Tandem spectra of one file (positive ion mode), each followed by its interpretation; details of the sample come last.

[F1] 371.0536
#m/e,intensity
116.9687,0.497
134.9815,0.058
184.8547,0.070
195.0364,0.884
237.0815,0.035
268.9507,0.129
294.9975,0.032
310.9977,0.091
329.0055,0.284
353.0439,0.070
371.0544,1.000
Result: Likely metal adduct ion. It comes off at 3.9 min.

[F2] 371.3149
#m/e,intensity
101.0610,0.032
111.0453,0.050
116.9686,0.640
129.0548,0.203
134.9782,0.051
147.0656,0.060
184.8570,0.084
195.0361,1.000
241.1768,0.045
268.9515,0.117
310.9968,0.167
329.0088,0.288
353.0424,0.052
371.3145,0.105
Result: The ion is C22H43O4+. This scan alone may not settle the call. Much of the strong signal is not assigned to this ion. It comes off at 4.2 min.

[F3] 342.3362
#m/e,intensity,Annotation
57.0761,0.066,
71.0892,0.091,
135.1211,0.094,
149.1335,0.078,C11H17+ loss of C10H27NO2
157.1259,0.095,
163.1494,0.052,C12H19+ loss of C9H25NO2
171.1372,0.061,
199.1649,0.088,
255.2323,0.060,C16H31O2+ loss of C5H13N
269.2499,0.081,
289.2883,0.103,C21H37+ loss of 2 H2O + NH3
307.2977,0.230,
325.3100,1.000,C21H41O2+ loss of NH3
342.3370,0.215,C21H44NO2+ precursor
Result: The ion is C21H44NO2+. This scan alone may not settle the call. It comes off at 4.0 min.
Structure candidates for C21H40O2 [M+NH4]+, most likely first: 10-[(1R,2S)-2-octylcyclopropyl]decanoic acid, CCCCCCCCC1CC1CCCCCCCCCC(=O)O: 0.09; other: 0.91

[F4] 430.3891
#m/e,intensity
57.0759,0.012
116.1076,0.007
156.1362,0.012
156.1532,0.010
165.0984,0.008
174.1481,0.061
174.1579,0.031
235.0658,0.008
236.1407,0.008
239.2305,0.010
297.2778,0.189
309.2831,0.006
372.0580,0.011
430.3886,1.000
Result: The ion is C25H52NO4+. This scan alone may not settle the call. It comes off at 4.0 min.

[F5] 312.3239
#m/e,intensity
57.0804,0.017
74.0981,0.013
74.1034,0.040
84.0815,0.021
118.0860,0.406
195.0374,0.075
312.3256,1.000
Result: By mass alone: 84.0815 C5H10N+. It comes off at 4.2 min.

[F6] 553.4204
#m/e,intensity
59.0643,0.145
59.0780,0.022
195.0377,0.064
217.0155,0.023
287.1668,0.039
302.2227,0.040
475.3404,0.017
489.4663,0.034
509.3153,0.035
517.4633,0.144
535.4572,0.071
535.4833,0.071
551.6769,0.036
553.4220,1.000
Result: Best ion formula, uncertain: C31H57N2O6+. This ion alone may not settle the call. It comes off at 3.9 min.

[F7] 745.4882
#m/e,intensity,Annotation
163.1122,0.048,C11H15O+
219.1748,1.000,C15H23O+
672.4028,0.031,
728.4644,0.141,C44H62N3O6+ loss of NH3
745.4893,0.842,C44H65N4O6+ precursor
Result: Tentatively CC(C)(C)c1cc(Cn2c(=O)n(Cc3cc(C(C)(C)C)c(O)c(C(C)(C)C)c3)c(=O)n(Cc3cc(C(C)(C)C)c(O)c(C(C)(C)C)c3)c2=O)ccc1O (C44H61N3O6, [M+NH4]+). It comes off at 4.2 min.
Structure candidates for C44H61N3O6 [M+NH4]+, most likely first: CC(C)(C)c1cc(Cn2c(=O)n(Cc3cc(C(C)(C)C)c(O)c(C(C)(C)C)c3)c(=O)n(Cc3cc(C(C)(C)C)c(O)c(C(C)(C)C)c3)c2=O)ccc1O: 0.67; other: 0.33

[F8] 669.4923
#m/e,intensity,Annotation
146.9772,0.011,
446.4353,0.018,
486.4285,0.219,C30H57NNaO2+ loss of C5H14NO4P
610.4226,0.345,C32H62NNaO6P+ loss of C3H9N
669.4937,1.000,C35H71N2NaO6P+ precursor
Result: Tentatively the lipid SM 30:1;O2 (C35H71N2O6P, [M+Na]+). It comes off at 4.3 min.

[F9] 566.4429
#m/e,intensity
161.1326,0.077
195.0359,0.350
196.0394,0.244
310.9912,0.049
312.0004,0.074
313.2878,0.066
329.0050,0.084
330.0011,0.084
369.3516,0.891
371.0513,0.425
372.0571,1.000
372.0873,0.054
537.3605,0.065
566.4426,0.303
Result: Best ion formula, uncertain: C33H60NO6+. This scan alone may not settle the call. Much of the strong signal is not assigned to this ion. It comes off at 4.2 min.

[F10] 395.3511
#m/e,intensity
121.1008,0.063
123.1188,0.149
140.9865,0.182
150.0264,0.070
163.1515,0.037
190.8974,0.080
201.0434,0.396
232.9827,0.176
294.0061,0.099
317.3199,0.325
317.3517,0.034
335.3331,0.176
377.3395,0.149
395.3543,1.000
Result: Best ion formula, uncertain: C25H47O3+. It comes off at 4.0 min.

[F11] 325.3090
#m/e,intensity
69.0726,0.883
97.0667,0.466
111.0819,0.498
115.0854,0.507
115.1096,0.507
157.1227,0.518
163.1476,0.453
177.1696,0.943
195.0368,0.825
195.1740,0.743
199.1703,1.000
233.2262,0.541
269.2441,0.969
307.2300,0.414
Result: By mass alone: 157.1227 C9H17O2+. It comes off at 4.0 min.

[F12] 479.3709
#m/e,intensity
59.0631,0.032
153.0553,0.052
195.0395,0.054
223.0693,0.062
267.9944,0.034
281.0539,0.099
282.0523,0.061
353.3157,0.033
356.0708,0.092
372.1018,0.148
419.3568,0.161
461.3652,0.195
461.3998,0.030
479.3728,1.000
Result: Best ion formula, uncertain: C29H51O5+. This scan alone may not settle the call. It comes off at 4.4 min.

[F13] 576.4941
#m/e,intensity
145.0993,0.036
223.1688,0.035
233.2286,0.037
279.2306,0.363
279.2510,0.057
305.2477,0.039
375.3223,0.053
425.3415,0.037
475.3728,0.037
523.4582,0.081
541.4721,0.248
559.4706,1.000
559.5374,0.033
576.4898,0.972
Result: Formula candidates: C31H66N3O6+ (54% of fragment height). Losses from the precursor: NH3 to 559.4706. It comes off at 4.0 min.

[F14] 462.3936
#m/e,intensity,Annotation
135.0823,0.050,
166.0859,0.049,C9H12NO2+
167.0705,0.046,C9H11O3+
335.3351,0.057,
341.0176,0.048,
381.3514,0.046,C28H45+ loss of CH7NO3
384.3350,0.041,
399.3633,0.172,C28H47O+ loss of CH5NO2
420.3539,0.104,
427.3613,0.130,
444.3849,0.554,C29H50NO2+ loss of H2O
445.1189,0.088,
445.3699,0.204,C29H49O3+ loss of NH3
462.3962,1.000,C29H52NO3+ precursor
Result: The ion is C29H52NO3+. This scan alone may not settle the call. It comes off at 4.1 min.

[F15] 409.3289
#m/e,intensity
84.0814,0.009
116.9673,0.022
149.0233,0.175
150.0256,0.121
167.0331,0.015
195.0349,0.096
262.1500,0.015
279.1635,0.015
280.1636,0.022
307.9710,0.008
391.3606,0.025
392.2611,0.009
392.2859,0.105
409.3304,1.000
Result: Best ion formula, uncertain: C23H46NaO4+. This ion alone may not settle the call. It comes off at 4.0 min.

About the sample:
Species: Homo sapiens
Method: QTOF positive mode
Material: plasma
Dataset: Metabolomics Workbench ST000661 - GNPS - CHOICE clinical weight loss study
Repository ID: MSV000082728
